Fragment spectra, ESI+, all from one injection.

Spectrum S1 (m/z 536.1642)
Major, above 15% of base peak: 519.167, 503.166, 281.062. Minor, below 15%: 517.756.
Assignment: Likely siloxane background ion. A better scan would help confirm this. RT = 3297 s

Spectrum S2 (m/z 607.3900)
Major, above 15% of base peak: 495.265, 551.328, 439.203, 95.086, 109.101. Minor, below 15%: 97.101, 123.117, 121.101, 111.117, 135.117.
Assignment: C38H56O4P+; most likely C38H55O4P as [M+H]+. No structure assigned. RT = 3225 s.
Structure candidates for C38H55O4P [M+H]+, most likely first: CC(C)(C)c1ccc(OP(=O)(Oc2ccc(C(C)(C)C)cc2C(C)(C)C)Oc2ccc(C(C)(C)C)cc2C(C)(C)C)cc1 (in silico), p=15%; (2-tert-butylphenyl) bis(2,4-ditert-butylphenyl) phosphate, CC(C)(C)c1ccc(OP(=O)(Oc2ccccc2C(C)(C)C)Oc2ccc(C(C)(C)C)cc2C(C)(C)C)c(C(C)(C)C)c1, p=6%; something else, p=79%
Peaks: 551.328 C34H48O4P+ (loss of C4H8); 495.265 C30H40O4P+; 439.203 C26H32O4P+; 135.117 C10H15+; 123.117 C9H15+; 121.101 C9H13+; 111.117 C8H15+; 109.101 C8H13+; 97.101 C7H13+; 95.086 C7H11+

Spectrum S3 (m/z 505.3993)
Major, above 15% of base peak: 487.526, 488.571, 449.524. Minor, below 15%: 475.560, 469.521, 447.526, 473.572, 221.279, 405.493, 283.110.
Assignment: Best ion formula, uncertain: C30H53N2O4+. A better scan would help confirm this. RT = 3260 s

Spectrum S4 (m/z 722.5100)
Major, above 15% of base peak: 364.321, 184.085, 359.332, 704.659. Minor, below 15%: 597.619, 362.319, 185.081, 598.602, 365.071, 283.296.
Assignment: Composition C41H73NO7P+; not identified further. Likely class: Glycerophospholipids. A better scan would help confirm this. RT = 3194 s.
Peaks: 364.321 C23H42NO2+; 359.332 C25H43O+; 185.081 C9H13O4+

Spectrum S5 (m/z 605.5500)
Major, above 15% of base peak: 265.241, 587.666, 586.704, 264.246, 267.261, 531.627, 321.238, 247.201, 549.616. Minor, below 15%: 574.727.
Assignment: Composition C39H73O4+; not identified further. A better scan would help confirm this. RT = 3284 s

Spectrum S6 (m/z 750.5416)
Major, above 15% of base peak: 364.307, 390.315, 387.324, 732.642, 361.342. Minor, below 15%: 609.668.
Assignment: Composition C43H77NO7P+; not identified further. A better scan would help confirm this. RT = 3346 s

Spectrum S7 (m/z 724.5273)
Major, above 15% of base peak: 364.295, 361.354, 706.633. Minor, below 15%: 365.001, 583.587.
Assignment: Best ion formula, uncertain: C41H75NO7P+. RT = 3315 s.
Peaks: 364.295 C19H43NO3P+

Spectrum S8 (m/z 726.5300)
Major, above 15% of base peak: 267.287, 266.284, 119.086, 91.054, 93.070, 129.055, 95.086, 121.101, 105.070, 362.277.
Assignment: Fragments with one fitting formula: 121.101 C9H13+, 119.086 C9H11+, 105.070 C8H9+, 95.086 C7H11+, 93.070 C7H9+, 91.054 C7H7+. Commonly read as 91.054 (benzyl or tropylium), though other structures fit. RT = 3324 s

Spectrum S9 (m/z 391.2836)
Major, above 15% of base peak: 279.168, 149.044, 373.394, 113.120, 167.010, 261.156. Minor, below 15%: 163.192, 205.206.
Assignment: Likely siloxane background ion. RT = 3205 s

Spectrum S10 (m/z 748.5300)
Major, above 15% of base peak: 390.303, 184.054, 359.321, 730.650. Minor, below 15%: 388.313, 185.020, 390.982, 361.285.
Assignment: Composition C43H75NO7P+; not identified further. Likely class: Glycerophospholipids. A better scan would help confirm this. RT = 3226 s.
Peaks: 185.020 C4H10O6P+

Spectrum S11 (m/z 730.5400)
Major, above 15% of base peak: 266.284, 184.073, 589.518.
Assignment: Best ion formula, uncertain: C40H77NO8P+. A better scan would help confirm this. RT = 3301 s.
Peaks: 589.518 C38H69O4+; 266.284 C18H36N+; 184.073 C5H15NO4P+

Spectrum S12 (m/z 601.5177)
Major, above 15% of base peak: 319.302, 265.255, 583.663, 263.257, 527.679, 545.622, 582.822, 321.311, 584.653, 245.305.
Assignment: Best ion formula, uncertain: C39H69O4+. RT = 3271 s

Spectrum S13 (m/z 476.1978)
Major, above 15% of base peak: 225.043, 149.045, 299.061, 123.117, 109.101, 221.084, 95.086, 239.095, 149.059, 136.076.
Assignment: Fragments with one fitting formula: 123.117 C9H15+, 109.101 C8H13+, 95.086 C7H11+. RT = 3310 s

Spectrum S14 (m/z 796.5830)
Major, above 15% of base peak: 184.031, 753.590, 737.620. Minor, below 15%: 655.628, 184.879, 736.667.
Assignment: C45H83NO8P+; most likely C45H82NO8P as [M+H]+. No structure assigned. A better scan would help confirm this. RT = 3315 s

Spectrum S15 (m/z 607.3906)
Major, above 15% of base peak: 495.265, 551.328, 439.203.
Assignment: C38H56O4P+; most likely C38H55O4P as [M+H]+. No structure assigned. Likely class: Organic phosphoric acids and derivatives. RT = 3291 s.
Structure candidates for C38H55O4P [M+H]+, most likely first: CC(C)(C)c1ccc(OP(=O)(Oc2ccc(C(C)(C)C)cc2C(C)(C)C)Oc2ccc(C(C)(C)C)cc2C(C)(C)C)cc1 (in silico), p=16%; (2-tert-butylphenyl) bis(2,4-ditert-butylphenyl) phosphate, CC(C)(C)c1ccc(OP(=O)(Oc2ccccc2C(C)(C)C)Oc2ccc(C(C)(C)C)cc2C(C)(C)C)c(C(C)(C)C)c1, p=4%; something else, p=80%
Peaks: 551.328 C34H48O4P+ (loss of C4H8); 495.265 C30H40O4P+; 439.203 C26H32O4P+

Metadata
Sample origin: Homo sapiens
Acquired on: LTQ Orbitrap Velos
Preparation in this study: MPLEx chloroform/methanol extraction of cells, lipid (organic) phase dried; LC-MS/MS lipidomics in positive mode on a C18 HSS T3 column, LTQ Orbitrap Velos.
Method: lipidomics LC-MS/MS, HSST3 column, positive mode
Time: 24 h
Material: primary lung fibroblasts
Treatment: mock infection (control)
Dataset: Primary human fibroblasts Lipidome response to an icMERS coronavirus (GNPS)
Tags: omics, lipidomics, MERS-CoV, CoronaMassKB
